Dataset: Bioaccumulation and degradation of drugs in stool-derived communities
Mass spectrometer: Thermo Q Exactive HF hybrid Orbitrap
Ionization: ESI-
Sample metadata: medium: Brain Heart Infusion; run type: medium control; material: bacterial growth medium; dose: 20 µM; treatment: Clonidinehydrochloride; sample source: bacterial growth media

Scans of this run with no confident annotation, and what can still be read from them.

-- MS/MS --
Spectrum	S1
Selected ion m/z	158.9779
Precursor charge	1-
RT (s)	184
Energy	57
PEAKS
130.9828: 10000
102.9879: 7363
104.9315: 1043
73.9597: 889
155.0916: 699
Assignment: Reads as magnesium adduct ion (MgC3H3O6-). This scan alone may not settle the call. (p = 0.84)

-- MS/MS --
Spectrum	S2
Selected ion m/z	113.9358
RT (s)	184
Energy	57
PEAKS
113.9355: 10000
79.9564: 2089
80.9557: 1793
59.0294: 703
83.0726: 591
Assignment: Reads as inorganic or metal-containing ion. (p = 0.65)

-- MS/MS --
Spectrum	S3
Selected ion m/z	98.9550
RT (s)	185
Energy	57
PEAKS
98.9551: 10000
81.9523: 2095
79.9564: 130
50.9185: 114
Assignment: Reads as inorganic or metal-containing ion. This scan alone may not settle the call. (p = 0.78)

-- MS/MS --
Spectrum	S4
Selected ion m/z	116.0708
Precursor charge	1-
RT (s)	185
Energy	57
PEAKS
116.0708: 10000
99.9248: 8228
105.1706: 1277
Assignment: Best ion formula, uncertain: C5H10NO2-. This scan alone may not settle the call.

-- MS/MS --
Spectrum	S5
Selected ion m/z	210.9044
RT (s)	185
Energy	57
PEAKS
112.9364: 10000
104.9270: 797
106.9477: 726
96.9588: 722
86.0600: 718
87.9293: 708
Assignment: Reads as inorganic or metal-containing ion. (p = 0.80)

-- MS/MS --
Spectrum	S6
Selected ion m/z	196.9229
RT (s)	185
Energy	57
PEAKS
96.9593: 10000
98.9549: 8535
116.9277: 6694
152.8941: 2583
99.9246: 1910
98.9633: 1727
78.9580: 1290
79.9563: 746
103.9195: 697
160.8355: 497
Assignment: Reads as inorganic or metal-containing ion. (p = 0.80)

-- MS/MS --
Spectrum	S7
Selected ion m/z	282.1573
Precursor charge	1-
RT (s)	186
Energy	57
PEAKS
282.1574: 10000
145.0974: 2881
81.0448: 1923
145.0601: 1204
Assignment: Likely formula C12H21N5O3 ([M-H]-, ion C12H20N5O3-). (p = 0.78).
Peak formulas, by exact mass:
  282.1574 C12H20N5O3- precursor
  145.0974 C6H13N2O2-
  145.0601 C5H9N2O3-
  81.0448 C4H5N2-
Possible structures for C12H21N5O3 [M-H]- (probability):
  Histidinyl-Lysine, NCCCCC(NC(=O)C(N)Cc1c[nH]cn1)C(=O)O: 0.43
  not listed: 0.57

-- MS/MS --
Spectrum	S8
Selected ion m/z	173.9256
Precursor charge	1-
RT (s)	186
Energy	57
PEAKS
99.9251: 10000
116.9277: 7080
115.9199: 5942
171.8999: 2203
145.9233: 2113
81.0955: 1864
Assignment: Reads as metal adduct ion. (p = 0.86)

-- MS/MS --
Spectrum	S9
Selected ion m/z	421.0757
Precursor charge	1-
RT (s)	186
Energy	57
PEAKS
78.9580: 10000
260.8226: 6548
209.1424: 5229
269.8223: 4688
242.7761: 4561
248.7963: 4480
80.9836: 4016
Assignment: The ion is C12H22O14P-. This scan alone may not settle the call. Much of the strong signal is not assigned to this ion.

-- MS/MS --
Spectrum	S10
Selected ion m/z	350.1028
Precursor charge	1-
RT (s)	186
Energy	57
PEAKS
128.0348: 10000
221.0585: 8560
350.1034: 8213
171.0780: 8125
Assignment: Best ion formula, uncertain: C20H16NO5-. This scan alone may not settle the call. (p = 0.80).
Peak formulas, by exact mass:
  350.1034 C20H16NO5- precursor
  221.0585 C15H9O2-
  128.0348 C5H6NO3-

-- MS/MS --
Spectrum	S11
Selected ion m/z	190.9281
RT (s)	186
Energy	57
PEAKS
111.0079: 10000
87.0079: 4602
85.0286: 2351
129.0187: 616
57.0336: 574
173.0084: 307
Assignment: Reads as inorganic or metal-containing ion. This scan alone may not settle the call. (p = 0.78) The spectrum may be mixed.

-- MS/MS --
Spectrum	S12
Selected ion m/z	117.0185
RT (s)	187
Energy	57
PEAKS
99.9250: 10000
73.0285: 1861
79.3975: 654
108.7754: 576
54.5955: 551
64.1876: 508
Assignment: The ion is C4H5O4-. The spectrum may be mixed.

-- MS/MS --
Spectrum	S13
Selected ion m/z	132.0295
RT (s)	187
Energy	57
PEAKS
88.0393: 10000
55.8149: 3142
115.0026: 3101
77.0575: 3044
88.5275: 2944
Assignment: Tentatively Aspartic acid, NC(CC(=O)O)C(=O)O or a related isomer (C4H7NO4, [M-H]-). (p = 0.52).
Peak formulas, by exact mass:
  115.0026 C4H3O4- loss of NH3
  88.0393 C3H6NO2- loss of CO2
Possible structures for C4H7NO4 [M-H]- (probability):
  Aspartic acid, NC(CC(=O)O)C(=O)O: 0.48
  Iminodiacetic acid, O=C(O)CNCC(=O)O: 0.10
  not listed: 0.42

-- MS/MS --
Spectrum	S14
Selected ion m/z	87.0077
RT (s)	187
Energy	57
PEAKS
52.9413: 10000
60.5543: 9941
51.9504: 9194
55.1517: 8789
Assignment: Best ion formula, uncertain: C3H3O3-. Another ion of the same compound would help confirm this. Much of the strong signal is not assigned to this ion.

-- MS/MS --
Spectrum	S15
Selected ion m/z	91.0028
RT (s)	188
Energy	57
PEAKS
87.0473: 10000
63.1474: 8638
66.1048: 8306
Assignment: Best ion formula, uncertain: C2H3O4-. May be an in-source fragment. Much of the strong signal is not assigned to this ion.

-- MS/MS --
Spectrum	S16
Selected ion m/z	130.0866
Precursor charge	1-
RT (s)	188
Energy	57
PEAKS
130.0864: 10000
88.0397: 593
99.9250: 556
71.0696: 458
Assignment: Best ion formula, uncertain: C6H12NO2-.

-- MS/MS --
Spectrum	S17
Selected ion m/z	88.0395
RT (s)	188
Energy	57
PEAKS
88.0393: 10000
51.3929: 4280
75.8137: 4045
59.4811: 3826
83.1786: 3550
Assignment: Best ion formula, uncertain: C3H6NO2-. May be an in-source fragment. Much of the strong signal is not assigned to this ion.

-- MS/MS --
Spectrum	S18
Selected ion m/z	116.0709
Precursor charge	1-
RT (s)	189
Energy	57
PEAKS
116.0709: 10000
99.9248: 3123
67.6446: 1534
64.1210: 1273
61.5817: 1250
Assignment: The ion is C5H10NO2-. This scan alone may not settle the call.

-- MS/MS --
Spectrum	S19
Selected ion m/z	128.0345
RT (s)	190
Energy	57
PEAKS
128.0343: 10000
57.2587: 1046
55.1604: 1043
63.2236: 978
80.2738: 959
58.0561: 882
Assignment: Best ion formula, uncertain: C5H6NO3-. This scan alone may not settle the call.

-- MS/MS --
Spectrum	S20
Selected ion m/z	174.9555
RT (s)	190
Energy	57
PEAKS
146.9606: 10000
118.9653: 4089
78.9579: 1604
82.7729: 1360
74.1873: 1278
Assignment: Reads as inorganic or metal-containing ion. This scan alone may not settle the call. (p = 0.78)

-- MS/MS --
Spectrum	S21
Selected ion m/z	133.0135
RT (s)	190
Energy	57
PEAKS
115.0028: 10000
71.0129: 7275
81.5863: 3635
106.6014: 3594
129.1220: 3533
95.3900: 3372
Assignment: The ion is C4H5O5-. (p = 0.92).
Peak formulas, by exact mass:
  115.0028 C4H3O4- loss of H2O
  71.0129 C3H3O2- loss of CH2O3

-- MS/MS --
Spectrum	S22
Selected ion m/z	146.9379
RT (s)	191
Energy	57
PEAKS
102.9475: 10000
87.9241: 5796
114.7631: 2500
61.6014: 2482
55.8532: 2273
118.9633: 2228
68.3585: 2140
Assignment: Reads as iron adduct ion (FeC2H3O4-). (p = 0.96)
